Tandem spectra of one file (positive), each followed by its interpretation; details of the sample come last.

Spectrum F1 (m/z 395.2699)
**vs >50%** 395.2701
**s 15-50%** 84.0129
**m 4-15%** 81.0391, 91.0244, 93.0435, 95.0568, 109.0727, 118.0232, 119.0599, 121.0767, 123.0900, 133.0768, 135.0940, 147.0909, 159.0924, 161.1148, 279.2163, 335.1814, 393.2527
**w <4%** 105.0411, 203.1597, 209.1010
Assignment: Tentative composition C25H35N2O2+. Observed at 303 s.

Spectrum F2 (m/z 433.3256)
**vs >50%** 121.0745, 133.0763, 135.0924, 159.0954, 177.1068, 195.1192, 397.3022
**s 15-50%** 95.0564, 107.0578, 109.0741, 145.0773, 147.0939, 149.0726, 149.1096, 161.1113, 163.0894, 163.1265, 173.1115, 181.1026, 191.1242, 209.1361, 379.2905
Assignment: Fragments with one fitting formula: 133.0763 C8H9N2+. Observed at 336 s.

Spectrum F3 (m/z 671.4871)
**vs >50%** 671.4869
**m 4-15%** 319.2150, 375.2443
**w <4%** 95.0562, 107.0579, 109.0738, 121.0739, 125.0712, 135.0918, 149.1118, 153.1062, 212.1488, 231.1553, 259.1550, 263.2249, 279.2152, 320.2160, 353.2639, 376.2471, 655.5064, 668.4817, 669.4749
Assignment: Fragments with one fitting formula: 135.0918 C8H11N2+, 125.0712 C6H9N2O+. Observed at 421 s.

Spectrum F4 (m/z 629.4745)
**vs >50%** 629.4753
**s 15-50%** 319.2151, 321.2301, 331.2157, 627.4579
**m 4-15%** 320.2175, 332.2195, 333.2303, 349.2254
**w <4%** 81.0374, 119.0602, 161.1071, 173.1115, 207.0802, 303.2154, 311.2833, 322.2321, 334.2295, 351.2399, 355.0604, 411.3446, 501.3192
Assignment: Fragments with one fitting formula: 161.1071 C10H13N2+, 119.0602 C7H7N2+. Observed at 431 s.

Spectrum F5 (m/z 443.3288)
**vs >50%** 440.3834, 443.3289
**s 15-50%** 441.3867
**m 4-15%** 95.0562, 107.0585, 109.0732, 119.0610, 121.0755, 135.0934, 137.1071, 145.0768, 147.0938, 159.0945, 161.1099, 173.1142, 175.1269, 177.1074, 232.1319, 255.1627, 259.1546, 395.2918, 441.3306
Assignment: Fragments with one fitting formula: 137.1071 C8H13N2+. Observed at 349 s.

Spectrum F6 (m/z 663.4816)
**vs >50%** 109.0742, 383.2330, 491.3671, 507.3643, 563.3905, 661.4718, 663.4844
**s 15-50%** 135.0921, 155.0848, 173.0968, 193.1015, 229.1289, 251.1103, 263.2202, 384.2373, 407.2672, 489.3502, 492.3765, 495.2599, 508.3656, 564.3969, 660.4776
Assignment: Fragments with one fitting formula: 135.0921 C8H11N2+. Observed at 434 s.

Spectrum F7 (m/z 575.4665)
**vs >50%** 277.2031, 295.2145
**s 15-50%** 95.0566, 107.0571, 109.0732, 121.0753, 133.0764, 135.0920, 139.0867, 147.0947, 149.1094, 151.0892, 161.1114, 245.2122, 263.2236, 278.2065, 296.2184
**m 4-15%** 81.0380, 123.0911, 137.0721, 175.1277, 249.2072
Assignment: Fragments with one fitting formula: 139.0867 C7H11N2O+, 135.0920 C8H11N2+, 133.0764 C8H9N2+. Observed at 403 s.

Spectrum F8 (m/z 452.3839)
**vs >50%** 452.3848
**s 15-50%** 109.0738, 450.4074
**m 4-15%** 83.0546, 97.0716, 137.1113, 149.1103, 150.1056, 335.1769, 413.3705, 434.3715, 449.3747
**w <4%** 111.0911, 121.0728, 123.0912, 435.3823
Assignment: Losses from the precursor: H2O to 434.3715. Fragments with one fitting formula: 123.0912 C7H11N2+. Observed at 480 s.

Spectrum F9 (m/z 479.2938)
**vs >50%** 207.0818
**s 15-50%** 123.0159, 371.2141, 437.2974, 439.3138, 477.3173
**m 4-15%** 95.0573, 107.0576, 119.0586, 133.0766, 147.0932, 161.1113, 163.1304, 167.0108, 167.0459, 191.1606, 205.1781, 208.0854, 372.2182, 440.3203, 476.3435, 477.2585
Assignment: Unknown. Observed at 338 s.

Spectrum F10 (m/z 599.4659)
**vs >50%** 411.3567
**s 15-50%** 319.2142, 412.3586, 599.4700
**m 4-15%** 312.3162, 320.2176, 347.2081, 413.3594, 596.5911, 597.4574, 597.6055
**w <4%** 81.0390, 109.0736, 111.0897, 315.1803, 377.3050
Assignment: Tentative composition C38H63O5+. This scan alone may not settle the call. Some main peaks are unassigned, so the spectrum may be mixed. Observed at 446 s.

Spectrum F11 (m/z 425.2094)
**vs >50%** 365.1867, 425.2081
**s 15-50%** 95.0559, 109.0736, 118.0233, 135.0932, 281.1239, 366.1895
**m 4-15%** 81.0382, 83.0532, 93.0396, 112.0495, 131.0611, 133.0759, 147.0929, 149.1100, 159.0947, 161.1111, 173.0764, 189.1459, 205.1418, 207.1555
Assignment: Losses from the precursor: C2H4O2 to 365.1867. Fragments with one fitting formula: 133.0759 C8H9N2+. Observed at 339 s.

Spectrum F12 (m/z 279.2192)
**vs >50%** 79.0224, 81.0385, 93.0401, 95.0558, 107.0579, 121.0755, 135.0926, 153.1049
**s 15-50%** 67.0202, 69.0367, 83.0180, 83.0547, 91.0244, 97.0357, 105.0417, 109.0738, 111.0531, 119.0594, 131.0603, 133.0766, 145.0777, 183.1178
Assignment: Unassigned. Observed at 324 s.

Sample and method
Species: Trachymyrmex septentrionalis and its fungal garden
Acquired on: impact HD
Study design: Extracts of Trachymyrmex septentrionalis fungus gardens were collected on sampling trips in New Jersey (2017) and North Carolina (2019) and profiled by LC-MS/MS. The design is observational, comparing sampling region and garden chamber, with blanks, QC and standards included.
Run details: extract: dichloromethane:methanol 2:1; latitude and longitude as deposited: 39.71 N, 74.56 W; chamber: top; material: fungus garden
Title: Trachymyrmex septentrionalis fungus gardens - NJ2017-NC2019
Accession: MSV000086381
